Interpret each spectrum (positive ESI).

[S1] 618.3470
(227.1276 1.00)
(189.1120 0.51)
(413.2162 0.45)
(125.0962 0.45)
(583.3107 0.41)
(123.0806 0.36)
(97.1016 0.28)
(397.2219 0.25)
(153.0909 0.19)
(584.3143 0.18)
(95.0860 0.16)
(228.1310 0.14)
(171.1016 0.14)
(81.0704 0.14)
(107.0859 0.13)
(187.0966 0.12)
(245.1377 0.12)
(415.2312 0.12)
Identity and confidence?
Losses from the precursor: H2O + NH3 to 583.3107. By mass alone: 125.0962 C8H13O+, 123.0806 C8H11O+, 107.0859 C8H11+, 97.1016 C7H13+, 95.0860 C7H11+, 81.0704 C6H9+. Retention 4.8 min.

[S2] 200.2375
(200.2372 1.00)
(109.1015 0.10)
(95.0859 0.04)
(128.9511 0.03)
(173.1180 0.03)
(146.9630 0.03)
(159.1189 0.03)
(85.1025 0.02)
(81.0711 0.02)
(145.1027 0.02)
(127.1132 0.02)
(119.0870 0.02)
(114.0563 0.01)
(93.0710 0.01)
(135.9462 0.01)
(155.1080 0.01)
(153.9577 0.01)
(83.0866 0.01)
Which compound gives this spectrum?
Best ion formula, uncertain: C13H30N+. Retention 4.7 min.

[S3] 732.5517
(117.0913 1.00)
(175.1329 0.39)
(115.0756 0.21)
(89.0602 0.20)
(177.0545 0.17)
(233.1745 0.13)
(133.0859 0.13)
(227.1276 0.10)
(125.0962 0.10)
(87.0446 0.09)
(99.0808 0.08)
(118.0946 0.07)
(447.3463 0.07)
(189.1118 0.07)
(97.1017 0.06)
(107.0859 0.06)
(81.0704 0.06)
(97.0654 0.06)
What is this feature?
[M+NH4]+ of C36H74O13; best candidate, uncertain: PPG (12), CC(O)COC(C)COC(C)COC(C)COC(C)COC(C)COC(C)COC(C)COC(C)COC(C)COC(C)COC(C)CO. Class: Organooxygen compounds. Estimated probability 0.69. Retention 5.0 min.
Peaks:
- 233.1745 C12H25O4+
- 227.1276 C12H19O4+
- 189.1118 C9H17O4+
- 177.0545 C10H9O3+
- 175.1329 C9H19O3+
- 125.0962 C8H13O+
- 117.0913 C6H13O2+
- 115.0756 C6H11O2+
- 107.0859 C8H11+
- 99.0808 C6H11O+
- 97.1017 C7H13+
- 97.0654 C6H9O+
- 89.0602 C4H9O2+
- 87.0446 C4H7O2+
- 81.0704 C6H9+
Possible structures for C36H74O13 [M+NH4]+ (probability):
- PPG (12), CC(O)COC(C)COC(C)COC(C)COC(C)COC(C)COC(C)COC(C)COC(C)COC(C)COC(C)COC(C)CO, p=69%
- OCCCOCCCOCCCOCCCOCCCOCCCOCCCOCCCOCCCOCCCOCCCOCCCO, p=5%
- not listed, p=26%

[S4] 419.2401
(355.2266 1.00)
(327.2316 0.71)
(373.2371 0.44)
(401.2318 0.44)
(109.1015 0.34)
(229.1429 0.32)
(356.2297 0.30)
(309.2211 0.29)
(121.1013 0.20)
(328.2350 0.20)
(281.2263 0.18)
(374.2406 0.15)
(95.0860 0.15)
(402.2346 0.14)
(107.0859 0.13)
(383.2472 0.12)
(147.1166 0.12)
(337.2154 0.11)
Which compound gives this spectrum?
By mass alone: 147.1166 C11H15+, 121.1013 C9H13+, 109.1015 C8H13+, 107.0859 C8H11+, 95.0860 C7H11+. Retention 4.8 min.

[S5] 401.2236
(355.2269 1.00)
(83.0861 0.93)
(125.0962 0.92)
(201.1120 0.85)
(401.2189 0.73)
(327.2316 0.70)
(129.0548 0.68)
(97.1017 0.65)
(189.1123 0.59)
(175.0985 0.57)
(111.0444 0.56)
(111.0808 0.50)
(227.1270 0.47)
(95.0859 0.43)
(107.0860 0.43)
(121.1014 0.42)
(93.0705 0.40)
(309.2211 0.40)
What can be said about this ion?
By mass alone: 129.0548 C6H9O3+, 125.0962 C8H13O+, 121.1014 C9H13+, 111.0808 C7H11O+, 111.0444 C6H7O2+, 107.0860 C8H11+, 97.1017 C7H13+, 95.0859 C7H11+, 93.0705 C7H9+, 83.0861 C6H11+. Retention 4.8 min.

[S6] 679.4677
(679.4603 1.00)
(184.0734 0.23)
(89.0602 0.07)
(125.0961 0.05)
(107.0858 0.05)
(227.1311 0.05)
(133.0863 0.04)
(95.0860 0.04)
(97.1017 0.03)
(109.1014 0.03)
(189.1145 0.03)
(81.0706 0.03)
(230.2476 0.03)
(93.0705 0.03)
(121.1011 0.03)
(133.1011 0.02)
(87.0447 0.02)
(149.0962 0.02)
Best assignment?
By mass alone: 149.0962 C10H13O+, 125.0961 C8H13O+, 121.1011 C9H13+, 109.1014 C8H13+, 107.0858 C8H11+, 97.1017 C7H13+, 95.0860 C7H11+, 93.0705 C7H9+, 89.0602 C4H9O2+, 87.0447 C4H7O2+, 81.0706 C6H9+. Often a marker: 89.0602 (polyethylene glycol unit); isomers are possible. Retention 4.8 min.

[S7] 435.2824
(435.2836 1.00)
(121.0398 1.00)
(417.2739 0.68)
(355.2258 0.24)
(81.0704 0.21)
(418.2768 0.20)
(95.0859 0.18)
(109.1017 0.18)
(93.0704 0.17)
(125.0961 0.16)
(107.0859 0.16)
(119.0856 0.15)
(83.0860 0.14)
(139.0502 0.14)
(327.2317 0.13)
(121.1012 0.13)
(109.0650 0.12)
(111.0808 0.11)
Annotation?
By mass alone: 139.0502 C6H7N2O2+, 125.0961 C8H13O+, 121.1012 C9H13+, 119.0856 C9H11+, 111.0808 C7H11O+, 109.1017 C8H13+, 109.0650 C7H9O+, 107.0859 C8H11+, 95.0859 C7H11+, 93.0704 C7H9+, 83.0860 C6H11+, 81.0704 C6H9+. Formula candidates: C22H40N2NaO5+ (score 0.13, explains 84%). Retention 4.9 min.

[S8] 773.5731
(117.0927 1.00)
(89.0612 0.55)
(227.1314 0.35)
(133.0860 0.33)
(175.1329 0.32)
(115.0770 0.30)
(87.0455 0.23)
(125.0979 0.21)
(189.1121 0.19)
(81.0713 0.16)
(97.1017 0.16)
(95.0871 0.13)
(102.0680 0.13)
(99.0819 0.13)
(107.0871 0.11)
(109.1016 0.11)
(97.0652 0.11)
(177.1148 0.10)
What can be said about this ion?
By mass alone: 109.1016 C8H13+, 97.1017 C7H13+, 97.0652 C6H9O+. Retention 5.2 min.

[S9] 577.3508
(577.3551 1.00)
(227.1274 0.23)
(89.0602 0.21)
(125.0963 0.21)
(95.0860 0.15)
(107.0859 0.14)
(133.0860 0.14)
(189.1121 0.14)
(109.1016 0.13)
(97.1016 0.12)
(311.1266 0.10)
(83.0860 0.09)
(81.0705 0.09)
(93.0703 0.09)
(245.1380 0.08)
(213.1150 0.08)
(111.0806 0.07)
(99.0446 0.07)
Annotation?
By mass alone: 125.0963 C8H13O+, 111.0806 C7H11O+, 109.1016 C8H13+, 107.0859 C8H11+, 99.0446 C5H7O2+, 97.1016 C7H13+, 95.0860 C7H11+, 93.0703 C7H9+, 89.0602 C4H9O2+, 83.0860 C6H11+, 81.0705 C6H9+. Often a marker: 89.0602 (polyethylene glycol unit); isomers are possible. Retention 4.9 min.

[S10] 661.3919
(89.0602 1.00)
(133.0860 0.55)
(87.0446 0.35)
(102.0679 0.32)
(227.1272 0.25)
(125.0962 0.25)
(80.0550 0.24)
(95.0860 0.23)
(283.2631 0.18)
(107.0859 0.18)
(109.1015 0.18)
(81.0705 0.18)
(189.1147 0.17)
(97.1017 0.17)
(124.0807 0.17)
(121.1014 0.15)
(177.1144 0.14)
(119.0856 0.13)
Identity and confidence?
Best ion formula, uncertain: C32H57N2O12+. Another ion of the same compound would help confirm this. Estimated probability 0.73. Retention 5.0 min.
Peaks:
- 283.2631 C18H35O2+
- 227.1272 C12H19O4+
- 189.1147 C12H15NO+•
- 177.1144 C11H15NO+•
- 125.0962 C8H13O+
- 121.1014 C9H13+
- 119.0856 C9H11+
- 109.1015 C8H13+
- 107.0859 C8H11+
- 97.1017 C7H13+
- 95.0860 C7H11+
- 89.0602 C4H9O2+
- 87.0446 C4H7O2+
- 81.0705 C6H9+

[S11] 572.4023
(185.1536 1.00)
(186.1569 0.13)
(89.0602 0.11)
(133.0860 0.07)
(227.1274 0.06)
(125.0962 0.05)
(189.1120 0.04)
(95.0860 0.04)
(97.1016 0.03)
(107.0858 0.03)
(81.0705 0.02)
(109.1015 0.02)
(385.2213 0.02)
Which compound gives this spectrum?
Likely CCCCCCCCC(=O)OCCOCCOCCOCCOCCOCCOCCOCCOCCO (C27H54O11, [M+NH4]+). Estimated probability 0.73. Retention 4.9 min.
Peaks:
- 227.1274 C12H19O4+
- 189.1120 C9H17O4+
- 185.1536 C11H21O2+ (piece *CCOC(=O)CCCCCCCC)
- 125.0962 C8H13O+
- 89.0602 C4H9O2+ (piece *CCOCCO)
Possible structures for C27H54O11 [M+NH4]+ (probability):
- CCCCCCCCC(=O)OCCOCCOCCOCCOCCOCCOCCOCCOCCO, p=73%
- not listed, p=27%

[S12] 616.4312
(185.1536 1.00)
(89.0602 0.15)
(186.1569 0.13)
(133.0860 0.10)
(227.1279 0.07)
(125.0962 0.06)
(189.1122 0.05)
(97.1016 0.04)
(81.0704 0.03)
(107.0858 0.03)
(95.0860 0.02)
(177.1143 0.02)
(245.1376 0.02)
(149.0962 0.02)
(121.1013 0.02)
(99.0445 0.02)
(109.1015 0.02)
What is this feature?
By mass alone: 125.0962 C8H13O+, 89.0602 C4H9O2+. Often a marker: 89.0602 (polyethylene glycol unit); isomers are possible. Retention 4.9 min.

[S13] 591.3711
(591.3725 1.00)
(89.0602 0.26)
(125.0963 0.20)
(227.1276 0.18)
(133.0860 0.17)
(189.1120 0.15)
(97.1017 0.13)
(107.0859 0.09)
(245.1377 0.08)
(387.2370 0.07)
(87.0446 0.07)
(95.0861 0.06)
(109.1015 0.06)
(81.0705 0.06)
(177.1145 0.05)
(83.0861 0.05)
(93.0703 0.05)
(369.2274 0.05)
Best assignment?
By mass alone: 125.0963 C8H13O+, 109.1015 C8H13+, 107.0859 C8H11+, 97.1017 C7H13+, 95.0861 C7H11+, 93.0703 C7H9+, 89.0602 C4H9O2+, 87.0446 C4H7O2+, 83.0861 C6H11+, 81.0705 C6H9+. Often a marker: 89.0602 (polyethylene glycol unit); isomers are possible. Formula candidates: C30H55O11+ (score 0.22, explains 96%). Retention 5.1 min.

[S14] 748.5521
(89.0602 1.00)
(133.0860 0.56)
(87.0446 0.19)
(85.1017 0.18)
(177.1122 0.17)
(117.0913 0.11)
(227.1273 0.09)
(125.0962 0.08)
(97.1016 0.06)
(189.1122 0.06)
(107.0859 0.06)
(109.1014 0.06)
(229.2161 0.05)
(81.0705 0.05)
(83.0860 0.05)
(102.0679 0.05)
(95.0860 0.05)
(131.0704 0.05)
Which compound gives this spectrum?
By mass alone: 125.0962 C8H13O+, 117.0913 C6H13O2+, 109.1014 C8H13+, 107.0859 C8H11+, 97.1016 C7H13+, 89.0602 C4H9O2+, 87.0446 C4H7O2+, 85.1017 C6H13+, 83.0860 C6H11+, 81.0705 C6H9+. Often a marker: 89.0602 (polyethylene glycol unit); isomers are possible. Formula candidates: C40H79NO9P+ (score 0.11, explains 97%). Retention 5.2 min.

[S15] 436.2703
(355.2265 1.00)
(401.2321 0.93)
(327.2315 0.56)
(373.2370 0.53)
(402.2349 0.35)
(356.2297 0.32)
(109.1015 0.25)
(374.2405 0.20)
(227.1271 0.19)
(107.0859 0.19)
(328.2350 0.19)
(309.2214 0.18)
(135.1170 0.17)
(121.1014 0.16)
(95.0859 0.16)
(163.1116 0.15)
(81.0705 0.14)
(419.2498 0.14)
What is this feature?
[M+NH4]+ of C24H34O6; a weak lead is CC(C)C1=CC23CCC4C(C)(C(=O)O)CCCC4(C)C2CC1C(C(=O)O)C3C(=O)O or something close to it. Estimated probability 0.50. Retention 4.8 min.
Peaks:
- 401.2321 C24H33O5+ (H2O + NH3 lost)
- 373.2370 C23H33O4+ (CH5NO2 lost)
- 355.2265 C23H31O3+ (CH7NO3 lost)
- 327.2315 C22H31O2+ (C2H7NO4 lost)
- 309.2214 C22H29O+ (C2H9NO5 lost)
- 227.1271 C12H19O4+
- 163.1116 C11H15O+
- 135.1170 C10H15+
- 121.1014 C9H13+
- 109.1015 C8H13+
- 107.0859 C8H11+
- 95.0859 C7H11+
- 81.0705 C6H9+
Possible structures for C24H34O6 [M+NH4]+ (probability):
- CC(C)C1=CC23CCC4C(C)(C(=O)O)CCCC4(C)C2CC1C(C(=O)O)C3C(=O)O, p=18%
- not listed, p=82%

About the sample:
Sample origin: Homo sapiens
MS platform: Q Exactive
Preparation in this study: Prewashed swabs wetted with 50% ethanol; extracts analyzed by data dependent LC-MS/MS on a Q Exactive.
Extract: 50% ethanol swab
Material: skin and surface swab
Title: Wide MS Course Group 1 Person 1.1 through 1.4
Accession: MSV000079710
